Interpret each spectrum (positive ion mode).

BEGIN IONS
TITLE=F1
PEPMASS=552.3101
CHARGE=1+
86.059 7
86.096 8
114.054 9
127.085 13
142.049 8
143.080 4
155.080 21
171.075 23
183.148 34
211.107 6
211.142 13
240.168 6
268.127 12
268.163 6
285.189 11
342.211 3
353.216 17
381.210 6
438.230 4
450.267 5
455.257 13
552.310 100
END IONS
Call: Candidate ion formulas, none certain: C24H46N3O11+ 0.14. Low-mass fragments fit 171.075 C7H11N2O3+, 155.080 C7H11N2O2+, 127.085 C6H11N2O+. Observed at 1.4 min.

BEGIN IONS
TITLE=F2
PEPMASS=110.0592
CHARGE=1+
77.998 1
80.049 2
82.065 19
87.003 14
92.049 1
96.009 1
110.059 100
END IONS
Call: Peaks explained: 92.049 C6H6N+, 82.065 C5H8N+, 80.049 C5H6N+. Best ion formula, uncertain: C6H8NO+. (p = 0.89). Observed at 1.4 min.

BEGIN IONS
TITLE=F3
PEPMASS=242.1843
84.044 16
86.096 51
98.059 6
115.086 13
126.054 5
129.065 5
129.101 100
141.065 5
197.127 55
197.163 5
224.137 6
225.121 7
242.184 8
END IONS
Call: Ion formula C12H24N3O2+; adduct and structure open. Likely class: Carboxylic acids and derivatives. This scan alone may not settle the call. (p = 0.96). Observed at 1.4 min.
Candidates, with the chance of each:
isoleucyl-lysine, CCC(C)C(N)C(=O)NC(CCCCN)C(=O)O as [M+H-H2O]+, p=0.08
3-(4-aminobutyl)-6-(2-methylpropyl)piperazine-2,5-dione, CC(C)CC1NC(=O)C(CCCCN)NC1=O as [M+H]+, p=0.07
none of these, p=0.85

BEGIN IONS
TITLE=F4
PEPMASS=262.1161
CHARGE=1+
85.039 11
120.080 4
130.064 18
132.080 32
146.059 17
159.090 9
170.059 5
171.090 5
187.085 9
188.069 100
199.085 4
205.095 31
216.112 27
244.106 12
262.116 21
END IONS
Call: Fragment formulas: 216.112 C12H14N3O+, 205.095 C11H13N2O2+, 188.069 C11H10NO2+, 132.080 C9H10N+. Tentatively Glycyl-tryptophan, NCC(=O)NC(Cc1c[nH]c2ccccc12)C(=O)O or a related isomer (C13H15N3O3, [M+H]+). Likely class: Carboxylic acids and derivatives. (p = 0.68). Observed at 1.5 min.
Candidates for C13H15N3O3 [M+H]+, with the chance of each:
Glycyl-tryptophan, NCC(=O)NC(Cc1c[nH]c2ccccc12)C(=O)O, p=0.68
none of these, p=0.32

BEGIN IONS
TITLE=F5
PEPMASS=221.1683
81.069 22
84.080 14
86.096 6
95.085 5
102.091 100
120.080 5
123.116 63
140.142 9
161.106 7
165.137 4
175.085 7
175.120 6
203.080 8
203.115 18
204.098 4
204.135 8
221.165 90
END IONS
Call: Low-mass fragments fit 102.091 C5H12NO+, 86.096 C5H12N+. Observed at 1.5 min.

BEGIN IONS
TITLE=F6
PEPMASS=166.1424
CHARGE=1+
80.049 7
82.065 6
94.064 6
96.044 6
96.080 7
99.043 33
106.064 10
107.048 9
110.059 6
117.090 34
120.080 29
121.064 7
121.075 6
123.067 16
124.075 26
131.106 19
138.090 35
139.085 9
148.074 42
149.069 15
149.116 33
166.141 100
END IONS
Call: Ion formula C7H20NO3+; adduct and structure open. This scan alone may not settle the call. Observed at 1.5 min.

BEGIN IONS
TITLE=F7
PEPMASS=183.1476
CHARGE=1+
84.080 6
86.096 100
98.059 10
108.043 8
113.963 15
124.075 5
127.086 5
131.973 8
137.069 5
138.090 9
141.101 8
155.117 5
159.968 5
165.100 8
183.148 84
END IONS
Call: Peaks explained: 138.090 C8H12NO+, 98.059 C5H8NO+, 86.096 C5H12N+. C10H19N2O+; most likely C10H18N2O as [M+H]+. No structure assigned. (p = 0.80). Observed at 1.5 min.

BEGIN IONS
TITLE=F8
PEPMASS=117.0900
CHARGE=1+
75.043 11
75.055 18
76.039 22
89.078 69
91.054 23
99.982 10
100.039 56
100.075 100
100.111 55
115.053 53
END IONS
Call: Best ion formula, uncertain: C6H13O2+. This scan alone may not settle the call. Observed at 1.6 min.

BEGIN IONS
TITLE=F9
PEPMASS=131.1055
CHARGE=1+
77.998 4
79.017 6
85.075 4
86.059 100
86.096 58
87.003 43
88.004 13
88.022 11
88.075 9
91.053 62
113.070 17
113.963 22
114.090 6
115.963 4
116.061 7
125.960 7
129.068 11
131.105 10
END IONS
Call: Low-mass fragments fit 88.075 C4H10NO+, 86.096 C5H12N+, 86.059 C4H8NO+. Observed at 1.6 min.

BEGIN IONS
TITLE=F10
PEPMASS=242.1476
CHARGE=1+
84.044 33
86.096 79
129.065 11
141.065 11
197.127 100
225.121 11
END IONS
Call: Assigned ions: 197.127 C10H17N2O2+, 86.096 C5H12N+, 84.044 C4H6NO+. Tentatively CC(C)CC1NC(=O)C(CCC(N)=O)NC1=O or a related isomer (C11H19N3O3, [M+H]+). Likely class: Carboxylic acids and derivatives. (p = 0.63). Observed at 1.6 min.
Candidates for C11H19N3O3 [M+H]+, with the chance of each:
CC(C)CC1NC(=O)C(CCC(N)=O)NC1=O, p=0.63
3-(5-butan-2-yl-3,6-dioxopiperazin-2-yl)propanamide, CCC(C)C1NC(=O)C(CCC(N)=O)NC1=O (in silico), p=0.03
none of these, p=0.34

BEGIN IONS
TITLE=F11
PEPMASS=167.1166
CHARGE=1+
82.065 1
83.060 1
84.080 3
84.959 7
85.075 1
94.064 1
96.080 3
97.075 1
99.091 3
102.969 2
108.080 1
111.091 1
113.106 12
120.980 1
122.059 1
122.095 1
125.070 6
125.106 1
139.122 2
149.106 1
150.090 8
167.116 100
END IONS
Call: Main product ions: 150.090 C9H12NO+, 113.106 C6H13N2+. Best ion formula, uncertain: C9H15N2O+. (p = 0.90). Observed at 1.7 min.

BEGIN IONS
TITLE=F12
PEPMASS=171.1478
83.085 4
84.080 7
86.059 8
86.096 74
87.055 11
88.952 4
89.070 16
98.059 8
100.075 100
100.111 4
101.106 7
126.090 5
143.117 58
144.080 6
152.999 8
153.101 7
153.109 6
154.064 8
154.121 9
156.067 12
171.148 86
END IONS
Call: Fragment formulas: 100.075 C5H10NO+, 86.096 C5H12N+. C9H19N2O+; most likely C9H18N2O as [M+H]+. No structure assigned. (p = 0.84). Observed at 1.7 min.

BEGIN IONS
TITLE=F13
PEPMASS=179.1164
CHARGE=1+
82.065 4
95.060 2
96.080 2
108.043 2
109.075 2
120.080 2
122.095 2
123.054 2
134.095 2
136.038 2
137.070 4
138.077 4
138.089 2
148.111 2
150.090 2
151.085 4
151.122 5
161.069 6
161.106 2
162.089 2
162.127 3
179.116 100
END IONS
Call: Fragments: 151.122 C9H15N2+, 151.085 C8H11N2O+, 82.065 C5H8N+. Best ion formula, uncertain: C10H15N2O+. (p = 0.83). Observed at 1.7 min.

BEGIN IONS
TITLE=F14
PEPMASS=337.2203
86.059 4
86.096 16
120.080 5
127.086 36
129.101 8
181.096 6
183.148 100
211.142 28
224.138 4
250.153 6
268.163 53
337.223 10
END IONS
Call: Candidate ion formulas, none certain: C17H29N4O3+ 0.87. The first would be C17H28N4O3 as [M+H]+. If C17H29N4O3+: assigned ions: 268.163 C13H22N3O3+, 183.148 C10H19N2O+. Observed at 1.8 min.

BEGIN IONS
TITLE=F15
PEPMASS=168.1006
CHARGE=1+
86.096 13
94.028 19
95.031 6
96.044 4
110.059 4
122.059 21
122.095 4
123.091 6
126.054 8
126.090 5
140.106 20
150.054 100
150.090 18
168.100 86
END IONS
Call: Peaks explained: 150.090 C9H12NO+, 140.106 C8H14NO+, 126.054 C6H8NO2+, 122.059 C7H8NO+, 94.028 C5H4NO+, 86.096 C5H12N+. Best ion formula, uncertain: C9H14NO2+. Observed at 1.8 min.

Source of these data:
Organism or sample type: Homo sapiens
Mass spectrometer: Q Exactive
Material: tooth powder
Extract: methanol-water (1:1)
Clinical group: no disease reported
Method: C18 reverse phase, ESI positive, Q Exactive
Data set: phase2 1000 teeth
Repository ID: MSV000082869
